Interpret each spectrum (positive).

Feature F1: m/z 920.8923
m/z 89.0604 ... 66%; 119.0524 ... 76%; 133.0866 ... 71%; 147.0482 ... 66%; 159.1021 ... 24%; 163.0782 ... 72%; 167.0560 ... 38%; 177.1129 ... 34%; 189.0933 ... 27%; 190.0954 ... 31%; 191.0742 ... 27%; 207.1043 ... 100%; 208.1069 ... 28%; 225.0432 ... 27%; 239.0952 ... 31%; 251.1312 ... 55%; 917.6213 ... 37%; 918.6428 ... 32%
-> Fragments with one fitting formula: 159.1021 C8H15O3+, 133.0866 C6H13O3+, 89.0604 C4H9O2+. Elutes at 8.5 min.

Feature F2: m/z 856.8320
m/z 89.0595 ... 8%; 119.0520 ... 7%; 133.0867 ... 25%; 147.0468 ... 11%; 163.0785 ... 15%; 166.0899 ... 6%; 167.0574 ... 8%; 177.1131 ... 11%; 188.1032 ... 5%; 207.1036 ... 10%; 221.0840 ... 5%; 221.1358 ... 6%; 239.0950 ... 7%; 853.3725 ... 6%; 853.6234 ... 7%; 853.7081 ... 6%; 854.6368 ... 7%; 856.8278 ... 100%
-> Fragments with one fitting formula: 133.0867 C6H13O3+, 89.0595 C4H9O2+. Elutes at 9.2 min.

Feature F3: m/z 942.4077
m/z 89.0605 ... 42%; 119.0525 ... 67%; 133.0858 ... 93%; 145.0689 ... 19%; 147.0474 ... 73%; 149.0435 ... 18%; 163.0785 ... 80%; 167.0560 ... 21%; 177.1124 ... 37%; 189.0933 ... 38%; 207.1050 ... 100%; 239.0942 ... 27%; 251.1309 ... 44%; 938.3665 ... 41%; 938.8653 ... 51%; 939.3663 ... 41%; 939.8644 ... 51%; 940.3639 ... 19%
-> Fragments with one fitting formula: 89.0605 C4H9O2+. Elutes at 9.9 min.

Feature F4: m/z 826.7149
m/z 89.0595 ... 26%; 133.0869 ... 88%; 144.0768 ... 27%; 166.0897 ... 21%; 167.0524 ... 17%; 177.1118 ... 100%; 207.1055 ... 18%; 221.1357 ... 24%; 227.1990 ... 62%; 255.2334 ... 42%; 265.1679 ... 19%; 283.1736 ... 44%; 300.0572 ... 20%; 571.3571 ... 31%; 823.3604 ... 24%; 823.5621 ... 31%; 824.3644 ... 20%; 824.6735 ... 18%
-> Fragments with one fitting formula: 133.0869 C6H13O3+, 89.0595 C4H9O2+. Elutes at 9.2 min.

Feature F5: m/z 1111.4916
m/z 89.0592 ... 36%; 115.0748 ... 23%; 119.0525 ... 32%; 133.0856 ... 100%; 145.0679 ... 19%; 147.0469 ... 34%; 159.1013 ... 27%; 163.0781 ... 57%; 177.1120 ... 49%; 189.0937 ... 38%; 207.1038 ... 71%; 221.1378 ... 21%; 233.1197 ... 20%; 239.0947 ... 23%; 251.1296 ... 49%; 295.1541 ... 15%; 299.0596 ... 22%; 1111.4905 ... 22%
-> Fragments with one fitting formula: 89.0592 C4H9O2+. Elutes at 9.7 min.

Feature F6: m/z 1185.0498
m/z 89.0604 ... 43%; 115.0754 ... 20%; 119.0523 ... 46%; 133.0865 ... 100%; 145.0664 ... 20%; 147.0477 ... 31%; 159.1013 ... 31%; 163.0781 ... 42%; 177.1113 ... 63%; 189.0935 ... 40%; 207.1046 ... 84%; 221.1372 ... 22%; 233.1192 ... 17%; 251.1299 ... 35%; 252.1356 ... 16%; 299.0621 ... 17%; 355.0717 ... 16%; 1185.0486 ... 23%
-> Fragments with one fitting formula: 133.0865 C6H13O3+, 89.0604 C4H9O2+. Elutes at 9.3 min.

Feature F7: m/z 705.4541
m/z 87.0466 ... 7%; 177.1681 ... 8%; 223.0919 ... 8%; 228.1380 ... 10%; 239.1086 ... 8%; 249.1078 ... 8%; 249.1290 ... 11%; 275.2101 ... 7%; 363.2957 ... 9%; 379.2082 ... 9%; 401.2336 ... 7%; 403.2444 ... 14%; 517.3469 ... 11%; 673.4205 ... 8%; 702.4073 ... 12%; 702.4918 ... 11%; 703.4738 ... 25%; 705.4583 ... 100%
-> Unknown. Elutes at 8.1 min.

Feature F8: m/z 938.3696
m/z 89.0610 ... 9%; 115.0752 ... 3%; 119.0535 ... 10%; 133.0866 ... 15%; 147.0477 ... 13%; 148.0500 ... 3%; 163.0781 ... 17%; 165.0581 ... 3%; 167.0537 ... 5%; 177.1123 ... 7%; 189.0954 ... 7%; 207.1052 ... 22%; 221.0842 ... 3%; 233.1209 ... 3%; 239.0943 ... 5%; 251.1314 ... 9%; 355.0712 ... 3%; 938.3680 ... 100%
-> Fragments with one fitting formula: 133.0866 C6H13O3+. Elutes at 9.8 min.

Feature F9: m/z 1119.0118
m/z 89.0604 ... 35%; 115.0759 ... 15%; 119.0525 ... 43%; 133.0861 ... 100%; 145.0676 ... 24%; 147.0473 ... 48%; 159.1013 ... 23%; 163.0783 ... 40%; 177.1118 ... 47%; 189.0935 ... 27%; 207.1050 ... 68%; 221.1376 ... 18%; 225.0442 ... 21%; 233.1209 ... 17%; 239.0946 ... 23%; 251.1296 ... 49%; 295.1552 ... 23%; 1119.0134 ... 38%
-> Fragments with one fitting formula: 115.0759 C6H11O2+, 89.0604 C4H9O2+. Elutes at 9.4 min.

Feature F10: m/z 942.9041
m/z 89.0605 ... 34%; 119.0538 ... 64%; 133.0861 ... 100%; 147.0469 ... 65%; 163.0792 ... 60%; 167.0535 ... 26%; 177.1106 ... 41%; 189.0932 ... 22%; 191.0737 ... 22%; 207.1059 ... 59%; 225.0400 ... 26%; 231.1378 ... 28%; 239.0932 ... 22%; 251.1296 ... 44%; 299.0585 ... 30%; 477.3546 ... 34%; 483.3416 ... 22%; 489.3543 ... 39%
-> Fragments with one fitting formula: 89.0605 C4H9O2+. Elutes at 8.2 min.

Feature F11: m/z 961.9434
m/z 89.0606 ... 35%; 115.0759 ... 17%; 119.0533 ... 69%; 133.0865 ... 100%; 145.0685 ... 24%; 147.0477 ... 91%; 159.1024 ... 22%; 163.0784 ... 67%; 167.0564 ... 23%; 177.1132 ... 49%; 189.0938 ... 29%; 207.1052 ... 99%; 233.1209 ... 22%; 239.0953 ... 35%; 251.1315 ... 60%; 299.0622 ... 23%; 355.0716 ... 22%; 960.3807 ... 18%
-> Fragments with one fitting formula: 159.1024 C8H15O3+, 133.0865 C6H13O3+, 115.0759 C6H11O2+, 89.0606 C4H9O2+. Elutes at 9.8 min.

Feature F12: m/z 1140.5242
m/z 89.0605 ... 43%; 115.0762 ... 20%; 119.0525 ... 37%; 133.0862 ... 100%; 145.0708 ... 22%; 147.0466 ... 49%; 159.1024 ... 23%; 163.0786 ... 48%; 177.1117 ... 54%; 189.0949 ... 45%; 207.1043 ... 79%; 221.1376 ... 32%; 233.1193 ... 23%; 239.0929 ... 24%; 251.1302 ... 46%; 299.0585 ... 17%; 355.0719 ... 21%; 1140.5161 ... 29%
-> Fragments with one fitting formula: 159.1024 C8H15O3+, 115.0762 C6H11O2+, 89.0605 C4H9O2+. Elutes at 9.3 min.

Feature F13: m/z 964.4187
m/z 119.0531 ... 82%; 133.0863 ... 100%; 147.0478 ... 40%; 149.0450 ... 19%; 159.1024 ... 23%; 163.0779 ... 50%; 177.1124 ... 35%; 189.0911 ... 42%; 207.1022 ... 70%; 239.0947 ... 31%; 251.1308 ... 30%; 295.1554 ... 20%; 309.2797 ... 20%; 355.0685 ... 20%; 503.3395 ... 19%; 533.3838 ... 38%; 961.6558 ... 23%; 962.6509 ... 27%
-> Fragments with one fitting formula: 159.1024 C8H15O3+, 133.0863 C6H13O3+. Elutes at 8.4 min.

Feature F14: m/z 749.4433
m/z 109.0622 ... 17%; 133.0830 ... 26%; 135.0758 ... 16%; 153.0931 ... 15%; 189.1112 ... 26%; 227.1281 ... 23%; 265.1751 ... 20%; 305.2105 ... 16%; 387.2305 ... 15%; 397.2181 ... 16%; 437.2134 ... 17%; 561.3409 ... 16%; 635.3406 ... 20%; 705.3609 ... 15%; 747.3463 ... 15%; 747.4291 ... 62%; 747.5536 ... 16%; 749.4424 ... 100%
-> Unknown. Elutes at 6.4 min.

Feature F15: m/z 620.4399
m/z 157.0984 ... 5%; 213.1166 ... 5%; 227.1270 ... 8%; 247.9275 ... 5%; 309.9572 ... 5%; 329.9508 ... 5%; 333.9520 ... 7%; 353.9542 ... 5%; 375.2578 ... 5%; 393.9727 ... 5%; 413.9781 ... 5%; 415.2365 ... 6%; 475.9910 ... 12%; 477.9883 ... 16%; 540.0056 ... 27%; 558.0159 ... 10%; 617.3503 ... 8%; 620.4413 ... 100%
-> Ion formula probably C32H62NO10+. The call may need more than this one scan. Elutes at 6.8 min.

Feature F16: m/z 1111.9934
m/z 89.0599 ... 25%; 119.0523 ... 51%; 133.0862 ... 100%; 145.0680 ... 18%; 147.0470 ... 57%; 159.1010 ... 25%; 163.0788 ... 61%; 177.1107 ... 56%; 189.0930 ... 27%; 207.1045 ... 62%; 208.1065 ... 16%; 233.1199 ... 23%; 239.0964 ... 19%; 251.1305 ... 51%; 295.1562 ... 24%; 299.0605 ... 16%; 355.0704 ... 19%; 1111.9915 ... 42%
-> Fragments with one fitting formula: 89.0599 C4H9O2+. Elutes at 9.8 min.

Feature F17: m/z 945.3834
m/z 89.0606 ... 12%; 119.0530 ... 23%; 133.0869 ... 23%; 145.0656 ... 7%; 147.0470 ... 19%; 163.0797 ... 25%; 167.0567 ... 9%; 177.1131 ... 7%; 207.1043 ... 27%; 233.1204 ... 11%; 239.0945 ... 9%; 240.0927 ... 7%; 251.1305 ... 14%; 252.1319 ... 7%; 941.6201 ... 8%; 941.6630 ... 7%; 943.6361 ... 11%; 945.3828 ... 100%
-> Fragments with one fitting formula: 133.0869 C6H13O3+, 89.0606 C4H9O2+. Elutes at 8.5 min.

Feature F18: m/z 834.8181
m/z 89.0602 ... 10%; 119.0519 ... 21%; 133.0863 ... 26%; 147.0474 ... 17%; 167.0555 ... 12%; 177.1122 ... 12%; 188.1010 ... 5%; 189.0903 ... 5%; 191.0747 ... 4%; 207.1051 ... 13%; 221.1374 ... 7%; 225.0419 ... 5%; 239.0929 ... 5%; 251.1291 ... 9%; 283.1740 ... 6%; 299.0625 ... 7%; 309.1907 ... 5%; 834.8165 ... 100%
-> Fragments with one fitting formula: 133.0863 C6H13O3+, 89.0602 C4H9O2+. Elutes at 9.4 min.

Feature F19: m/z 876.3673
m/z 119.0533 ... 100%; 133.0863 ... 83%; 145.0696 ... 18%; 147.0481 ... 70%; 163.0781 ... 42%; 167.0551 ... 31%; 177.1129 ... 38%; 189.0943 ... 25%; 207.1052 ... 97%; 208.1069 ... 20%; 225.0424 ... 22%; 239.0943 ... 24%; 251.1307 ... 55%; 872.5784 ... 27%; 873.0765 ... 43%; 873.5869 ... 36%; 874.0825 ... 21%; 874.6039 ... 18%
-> Fragments with one fitting formula: 133.0863 C6H13O3+. Elutes at 9.0 min.

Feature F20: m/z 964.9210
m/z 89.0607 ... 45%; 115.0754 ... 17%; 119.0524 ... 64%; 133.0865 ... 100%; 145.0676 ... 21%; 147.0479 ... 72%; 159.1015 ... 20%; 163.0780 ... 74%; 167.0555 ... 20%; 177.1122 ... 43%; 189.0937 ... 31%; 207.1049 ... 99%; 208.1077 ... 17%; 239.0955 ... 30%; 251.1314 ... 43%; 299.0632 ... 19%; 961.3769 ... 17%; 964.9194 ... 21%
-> Fragments with one fitting formula: 133.0865 C6H13O3+, 89.0607 C4H9O2+. Elutes at 9.8 min.

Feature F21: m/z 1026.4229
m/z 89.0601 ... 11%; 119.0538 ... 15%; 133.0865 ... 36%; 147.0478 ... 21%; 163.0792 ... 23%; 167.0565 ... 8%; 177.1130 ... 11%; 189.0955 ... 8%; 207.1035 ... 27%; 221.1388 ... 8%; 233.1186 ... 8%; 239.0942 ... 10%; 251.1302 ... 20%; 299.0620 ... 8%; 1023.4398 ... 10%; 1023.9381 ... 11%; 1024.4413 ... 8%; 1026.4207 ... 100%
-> Fragments with one fitting formula: 133.0865 C6H13O3+, 89.0601 C4H9O2+. Elutes at 8.9 min.

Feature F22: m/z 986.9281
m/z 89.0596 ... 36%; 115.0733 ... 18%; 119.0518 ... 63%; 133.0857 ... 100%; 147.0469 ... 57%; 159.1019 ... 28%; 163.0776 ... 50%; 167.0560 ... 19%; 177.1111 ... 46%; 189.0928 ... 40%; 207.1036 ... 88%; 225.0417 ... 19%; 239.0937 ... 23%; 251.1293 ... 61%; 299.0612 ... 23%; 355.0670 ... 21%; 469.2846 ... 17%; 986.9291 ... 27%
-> Fragments with one fitting formula: 89.0596 C4H9O2+. Elutes at 9.7 min.

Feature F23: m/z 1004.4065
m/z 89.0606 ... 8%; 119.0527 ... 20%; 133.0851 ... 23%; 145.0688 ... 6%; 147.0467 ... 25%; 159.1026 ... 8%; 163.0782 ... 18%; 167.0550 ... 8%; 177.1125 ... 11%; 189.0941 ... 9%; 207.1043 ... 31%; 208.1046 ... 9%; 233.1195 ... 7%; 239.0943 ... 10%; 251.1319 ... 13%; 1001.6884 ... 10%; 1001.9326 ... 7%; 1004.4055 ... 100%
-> Fragments with one fitting formula: 159.1026 C8H15O3+, 89.0606 C4H9O2+. Elutes at 9.1 min.

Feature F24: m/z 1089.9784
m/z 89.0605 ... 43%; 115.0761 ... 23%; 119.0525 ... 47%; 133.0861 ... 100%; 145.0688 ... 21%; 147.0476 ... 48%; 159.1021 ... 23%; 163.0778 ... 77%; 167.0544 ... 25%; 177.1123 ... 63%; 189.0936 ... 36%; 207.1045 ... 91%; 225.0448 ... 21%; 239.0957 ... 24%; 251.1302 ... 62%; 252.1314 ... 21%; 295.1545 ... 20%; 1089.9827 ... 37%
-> Fragments with one fitting formula: 159.1021 C8H15O3+, 115.0761 C6H11O2+, 89.0605 C4H9O2+. Elutes at 9.8 min.

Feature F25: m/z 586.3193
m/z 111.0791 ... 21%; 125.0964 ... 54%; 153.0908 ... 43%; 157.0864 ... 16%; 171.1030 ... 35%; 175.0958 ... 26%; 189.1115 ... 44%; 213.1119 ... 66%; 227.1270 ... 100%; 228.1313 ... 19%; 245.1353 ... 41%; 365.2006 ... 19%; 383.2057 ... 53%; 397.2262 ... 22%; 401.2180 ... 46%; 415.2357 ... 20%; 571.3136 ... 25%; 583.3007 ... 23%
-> Fragments with one fitting formula: 157.0864 C8H13O3+. Elutes at 5.0 min.

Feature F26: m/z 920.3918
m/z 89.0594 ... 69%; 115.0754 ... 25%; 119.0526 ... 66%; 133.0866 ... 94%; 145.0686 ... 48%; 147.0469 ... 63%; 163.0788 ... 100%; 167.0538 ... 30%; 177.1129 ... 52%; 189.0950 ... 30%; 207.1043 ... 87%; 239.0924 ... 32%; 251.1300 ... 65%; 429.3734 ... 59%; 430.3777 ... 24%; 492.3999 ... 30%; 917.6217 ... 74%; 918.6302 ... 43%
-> Fragments with one fitting formula: 133.0866 C6H13O3+, 89.0594 C4H9O2+. Elutes at 8.5 min.

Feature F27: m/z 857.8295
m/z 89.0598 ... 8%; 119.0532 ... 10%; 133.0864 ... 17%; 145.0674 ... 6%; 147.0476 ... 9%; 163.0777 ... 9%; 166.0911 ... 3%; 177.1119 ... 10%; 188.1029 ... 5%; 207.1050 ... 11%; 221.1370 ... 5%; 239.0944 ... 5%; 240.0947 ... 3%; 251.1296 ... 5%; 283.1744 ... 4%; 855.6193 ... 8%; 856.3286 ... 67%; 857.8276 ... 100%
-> Fragments with one fitting formula: 133.0864 C6H13O3+, 89.0598 C4H9O2+. Elutes at 9.2 min.

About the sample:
Source: Homo sapiens
Mass spectrometer: maXis
Sample: clinical group: transplant recipients, chronic illness; method: reverse phase C18, ESI positive, maXis Impact HD; side: Left; extract: methanol 100%; material: face skin swab; time: lab visit; treatment: immunosuppressant therapy after organ transplant
Dataset: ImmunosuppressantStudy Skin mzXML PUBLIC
